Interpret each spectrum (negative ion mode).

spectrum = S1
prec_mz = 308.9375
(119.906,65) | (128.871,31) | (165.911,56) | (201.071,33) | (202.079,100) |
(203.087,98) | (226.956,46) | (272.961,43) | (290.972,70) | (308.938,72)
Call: Reads as inorganic or metal-containing ion. It comes off at 196 s. Energy setting: 40.

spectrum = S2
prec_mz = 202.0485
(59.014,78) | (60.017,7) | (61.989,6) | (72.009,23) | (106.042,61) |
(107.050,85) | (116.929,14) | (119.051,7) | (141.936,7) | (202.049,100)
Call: [M+Na-2H]- of C9H11NO3, probably Tyrosine, NC(Cc1ccc(O)cc1)C(=O)O. This ion alone may not settle the call. It comes off at 195 s. Energy setting: 40.
Assigned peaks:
- 202.049 = C9H9NNaO3- (precursor)
- 119.051 = C8H7O- (loss of CH2NNaO2)
- 107.050 = C7H7O- (piece *Cc1ccc(O)cc1)
- 106.042 = C7H6O-•
- 72.009 = C2H2NO2-
- 59.014 = C2H3O2- acetate or sugar cross-ring ion

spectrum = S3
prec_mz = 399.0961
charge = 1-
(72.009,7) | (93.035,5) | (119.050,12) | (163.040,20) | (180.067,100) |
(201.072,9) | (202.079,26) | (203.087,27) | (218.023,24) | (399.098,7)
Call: Formula candidates: C21H14F3N2O3- (score 0.49, explains 100%); C16H20N2O8P- (score 0.13, explains 100%); C17H20ClN2O7- (score 0.08, explains 100%). It comes off at 197 s. Energy setting: 40.

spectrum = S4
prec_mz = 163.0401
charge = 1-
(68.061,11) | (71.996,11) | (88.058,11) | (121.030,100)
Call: Likely formula C9H8O3 ([M-H]-, ion C9H7O3-). It comes off at 197 s. Energy setting: 30.
Assigned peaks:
- 121.030 = C7H5O2- (loss of C2H2O)
Chance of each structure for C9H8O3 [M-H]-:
- 4-Acetoxybenzaldehyde, CC(=O)Oc1ccc(C=O)cc1 (14%)
- not listed (86%)

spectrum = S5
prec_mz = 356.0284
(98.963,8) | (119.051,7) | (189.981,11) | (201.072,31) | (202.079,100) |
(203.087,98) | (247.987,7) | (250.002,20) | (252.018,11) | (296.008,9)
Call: Formula candidates: C18H15BrNO2- (score 0.15, explains 55%). It comes off at 197 s. Energy setting: 40.

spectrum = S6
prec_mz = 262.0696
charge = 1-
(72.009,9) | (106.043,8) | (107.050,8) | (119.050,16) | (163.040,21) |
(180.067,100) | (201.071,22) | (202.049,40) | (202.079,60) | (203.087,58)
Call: Precursor loses C2H4O2 to 202.049. It comes off at 195 s. Energy setting: 40.

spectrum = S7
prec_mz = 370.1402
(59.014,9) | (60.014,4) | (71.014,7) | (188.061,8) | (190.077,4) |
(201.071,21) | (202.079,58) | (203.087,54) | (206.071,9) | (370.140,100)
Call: No confident match or formula. It comes off at 199 s. Energy setting: 40.

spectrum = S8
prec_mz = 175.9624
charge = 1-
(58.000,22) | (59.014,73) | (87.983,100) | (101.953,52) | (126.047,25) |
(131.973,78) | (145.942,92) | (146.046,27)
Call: Reads as inorganic or metal-containing ion. It comes off at 201 s. Energy setting: 40.

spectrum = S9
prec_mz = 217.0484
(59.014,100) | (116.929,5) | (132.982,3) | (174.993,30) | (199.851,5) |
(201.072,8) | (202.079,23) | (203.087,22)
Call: Tentatively Mannitol, OCC(O)C(O)C(O)C(O)CO or a related isomer (C6H14O6, [M+Cl]-). The spectrum may be mixed. It comes off at 198 s. Energy setting: 40.
Assigned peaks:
- 59.014 = C2H3O2-
Chance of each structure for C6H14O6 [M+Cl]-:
- Mannitol, OCC(O)C(O)C(O)C(O)CO (22%)
- not listed (78%)

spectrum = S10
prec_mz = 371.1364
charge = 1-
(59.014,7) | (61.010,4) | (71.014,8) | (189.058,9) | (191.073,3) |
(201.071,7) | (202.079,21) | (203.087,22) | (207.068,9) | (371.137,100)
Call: Precursor loses C6H12O6 to 191.073. Formula candidates: C18H19N4O5- (score 0.09, explains 69%). It comes off at 199 s. Energy setting: 40.

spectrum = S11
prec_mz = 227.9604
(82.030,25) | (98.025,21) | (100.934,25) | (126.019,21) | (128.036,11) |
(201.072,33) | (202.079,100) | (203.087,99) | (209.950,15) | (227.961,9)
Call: Precursor loses H2O to 209.950. It comes off at 207 s. Energy setting: 40.

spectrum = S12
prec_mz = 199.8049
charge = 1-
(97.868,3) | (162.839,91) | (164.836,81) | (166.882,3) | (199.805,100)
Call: Reads as inorganic or metal-containing ion. It comes off at 205 s. Energy setting: 40.

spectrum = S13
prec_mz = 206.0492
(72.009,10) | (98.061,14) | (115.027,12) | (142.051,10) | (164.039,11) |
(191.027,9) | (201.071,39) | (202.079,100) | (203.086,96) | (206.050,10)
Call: Precursor loses C2H2O to 164.039. It comes off at 194 s. Energy setting: 40.

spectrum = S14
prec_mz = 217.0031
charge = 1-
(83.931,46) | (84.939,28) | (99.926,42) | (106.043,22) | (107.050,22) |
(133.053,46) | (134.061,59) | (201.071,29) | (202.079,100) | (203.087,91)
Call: Unassigned. It comes off at 196 s. Energy setting: 40.

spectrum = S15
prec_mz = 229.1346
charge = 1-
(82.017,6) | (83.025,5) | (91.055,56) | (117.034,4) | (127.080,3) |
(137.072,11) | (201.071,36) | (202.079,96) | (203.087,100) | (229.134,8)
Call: Unassigned. It comes off at 193 s. Energy setting: 40.

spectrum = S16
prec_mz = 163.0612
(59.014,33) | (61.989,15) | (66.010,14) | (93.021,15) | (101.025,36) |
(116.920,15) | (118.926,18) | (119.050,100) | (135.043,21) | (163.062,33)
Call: Composition C6H11O5-; not identified further. Some main peaks are unassigned, so the spectrum may be mixed. The spectrum may be mixed. It comes off at 200 s. Energy setting: 40.

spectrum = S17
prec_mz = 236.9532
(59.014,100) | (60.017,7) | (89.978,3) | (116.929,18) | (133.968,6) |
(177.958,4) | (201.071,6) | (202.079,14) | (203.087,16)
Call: Formula candidates: C6H5O6S2- (score 0.76, explains 45%). Top candidate: [M-H]- of C6H6O6S2. The spectrum may be mixed. It comes off at 194 s. Energy setting: 40.

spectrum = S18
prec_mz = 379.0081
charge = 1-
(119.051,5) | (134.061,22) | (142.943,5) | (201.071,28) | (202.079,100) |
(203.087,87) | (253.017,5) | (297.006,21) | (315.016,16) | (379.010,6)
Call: Formula candidates: C17H13Cl2N2O2S- (score 0.68, explains 69%). Top candidate: [M-H]- of C17H14Cl2N2O2S. Under C17H13Cl2N2O2S-: fragment formulas: 134.061 C8H8NO-, 119.051 C8H7O-. It comes off at 197 s. Energy setting: 40.

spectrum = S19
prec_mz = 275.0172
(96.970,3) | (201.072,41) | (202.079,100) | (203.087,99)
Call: Composition C6H12O10P-; not identified further. Some main peaks are unassigned, so the spectrum may be mixed. It comes off at 203 s. Energy setting: 30.

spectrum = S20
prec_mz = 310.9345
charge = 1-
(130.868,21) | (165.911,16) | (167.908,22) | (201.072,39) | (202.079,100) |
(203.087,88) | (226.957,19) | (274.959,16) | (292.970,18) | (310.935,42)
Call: Reads as inorganic or metal-containing ion. It comes off at 196 s. Energy setting: 40.

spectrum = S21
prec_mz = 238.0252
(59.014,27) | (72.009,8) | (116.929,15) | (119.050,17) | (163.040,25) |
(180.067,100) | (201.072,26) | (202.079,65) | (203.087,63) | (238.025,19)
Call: No confident match or formula. It comes off at 197 s. Energy setting: 40.

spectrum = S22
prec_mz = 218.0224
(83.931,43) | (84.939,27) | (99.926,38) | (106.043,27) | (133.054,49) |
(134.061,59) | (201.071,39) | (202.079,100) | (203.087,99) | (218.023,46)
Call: No confident match or formula. The spectrum may be mixed. It comes off at 198 s. Energy setting: 40.

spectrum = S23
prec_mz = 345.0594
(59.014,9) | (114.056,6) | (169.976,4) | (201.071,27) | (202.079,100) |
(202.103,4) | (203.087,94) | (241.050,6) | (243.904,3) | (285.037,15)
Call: Formula candidates: C21H13O3S- (score 0.11, explains 62%). It comes off at 193 s. Energy setting: 40.

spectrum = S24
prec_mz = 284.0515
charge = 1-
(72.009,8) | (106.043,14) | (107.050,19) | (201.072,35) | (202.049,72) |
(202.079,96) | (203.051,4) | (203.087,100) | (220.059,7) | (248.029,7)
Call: No annotation. It comes off at 197 s. Energy setting: 40.

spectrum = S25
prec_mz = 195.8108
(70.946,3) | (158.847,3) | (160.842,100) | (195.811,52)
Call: Reads as inorganic or metal-containing ion. It comes off at 205 s. Energy setting: 40.

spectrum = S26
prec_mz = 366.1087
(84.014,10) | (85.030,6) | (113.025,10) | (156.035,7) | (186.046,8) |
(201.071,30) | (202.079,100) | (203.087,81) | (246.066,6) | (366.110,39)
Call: Not annotated. It comes off at 205 s. Energy setting: 40.

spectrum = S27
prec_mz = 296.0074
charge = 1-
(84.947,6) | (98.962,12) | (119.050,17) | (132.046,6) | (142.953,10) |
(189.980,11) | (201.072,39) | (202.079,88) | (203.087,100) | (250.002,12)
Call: Precursor loses CH2O2 to 250.002. Formula candidates: C16H11BrN- (score 0.09, explains 39%). It comes off at 196 s. Energy setting: 40.

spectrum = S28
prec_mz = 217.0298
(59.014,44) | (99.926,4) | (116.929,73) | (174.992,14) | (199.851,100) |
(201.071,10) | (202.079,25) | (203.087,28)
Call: Reads as inorganic or metal-containing ion. The spectrum may be mixed. It comes off at 202 s. Energy setting: 40.

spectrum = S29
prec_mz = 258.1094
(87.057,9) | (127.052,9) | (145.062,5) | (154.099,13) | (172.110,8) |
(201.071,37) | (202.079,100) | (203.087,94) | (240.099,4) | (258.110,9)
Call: Unassigned. It comes off at 205 s. Energy setting: 40.

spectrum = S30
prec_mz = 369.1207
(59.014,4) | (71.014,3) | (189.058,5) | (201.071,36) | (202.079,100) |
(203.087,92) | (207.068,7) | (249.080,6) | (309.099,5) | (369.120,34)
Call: Formula candidates: C18H17N4O5- (score 0.21, explains 72%). It comes off at 201 s. Energy setting: 40.

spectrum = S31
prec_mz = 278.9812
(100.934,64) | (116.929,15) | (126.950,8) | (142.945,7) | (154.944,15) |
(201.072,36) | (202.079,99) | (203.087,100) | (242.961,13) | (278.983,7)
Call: Precursor loses 2 H2O to 242.961, C6H10O5 to 116.929. It comes off at 201 s. Energy setting: 40.

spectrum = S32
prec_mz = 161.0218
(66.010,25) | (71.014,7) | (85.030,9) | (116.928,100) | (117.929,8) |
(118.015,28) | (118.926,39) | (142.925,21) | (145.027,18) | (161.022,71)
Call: Unknown. The spectrum may be mixed. It comes off at 208 s. Energy setting: 40.

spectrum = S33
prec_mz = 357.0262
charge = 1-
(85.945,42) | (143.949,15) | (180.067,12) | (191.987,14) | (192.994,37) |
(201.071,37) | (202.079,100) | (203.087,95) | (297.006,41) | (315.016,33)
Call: Precursor loses C2H2O to 315.016, C2H4O2 to 297.006. It comes off at 196 s. Energy setting: 40.

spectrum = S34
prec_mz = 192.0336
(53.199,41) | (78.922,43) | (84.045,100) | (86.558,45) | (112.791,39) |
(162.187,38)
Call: Likely formula C6H11NO4S ([M-H]-, ion C6H10NO4S-). Some main peaks are unassigned, so the spectrum may be mixed. It comes off at 204 s. Energy setting: 40.

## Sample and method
Instrument: Thermo Orbitrap Exploris 120
Sample metadata: run type: pooled QC; material: Colon; chromatography: HILIC; Atlantis Premier BEH Z-HILIC Column (2.1 × 100 mm, 1.7 μm)
Title: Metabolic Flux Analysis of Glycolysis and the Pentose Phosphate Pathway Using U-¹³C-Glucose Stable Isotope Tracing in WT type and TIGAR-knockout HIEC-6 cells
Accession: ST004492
